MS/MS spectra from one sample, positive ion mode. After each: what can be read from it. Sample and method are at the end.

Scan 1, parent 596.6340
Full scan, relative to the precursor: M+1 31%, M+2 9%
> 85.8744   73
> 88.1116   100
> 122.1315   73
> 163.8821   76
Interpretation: Ion formula probably C39H82NO2+. Much of the strong signal is not assigned to this ion. Retention 1091 s. CE 30.

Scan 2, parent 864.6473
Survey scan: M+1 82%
> 96.0772   61
> 184.0735   100 <C5H15NO4P+>
> 439.4142   35 <C28H55O3+>
> 709.9171   21
> 718.4011   24
> 723.6285   62 <C48H83O4+ loss of C2H8NO4P>
Interpretation: Ion formula probably C50H91NO8P+. Class: Glycerophospholipids. Retention 1091 s. CE 30.

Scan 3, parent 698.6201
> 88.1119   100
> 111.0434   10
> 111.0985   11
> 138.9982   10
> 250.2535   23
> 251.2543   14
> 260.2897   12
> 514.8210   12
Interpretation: Small ions: 111.0434 C6H7O2+, 88.1119 C5H14N+. Formula candidates: C42H85NO4P+ (score 0.12, explains 37%). The spectrum may be mixed. Retention 1094 s. CE 30.

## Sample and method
Organism or sample type: Caenorhabditis elegans
Mass spectrometer: Thermo Orbitrap ID-X Tribrid
Study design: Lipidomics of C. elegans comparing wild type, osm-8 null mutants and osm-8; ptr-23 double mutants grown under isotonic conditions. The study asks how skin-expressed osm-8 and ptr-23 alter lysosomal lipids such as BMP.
Genotype: wild type
Material: whole worms (day 1 adults)
Method: positive mode lipidomics, C18
Medium: NGM plates with OP50, 51 mM NaCl
Time: day 1 adult
Dataset: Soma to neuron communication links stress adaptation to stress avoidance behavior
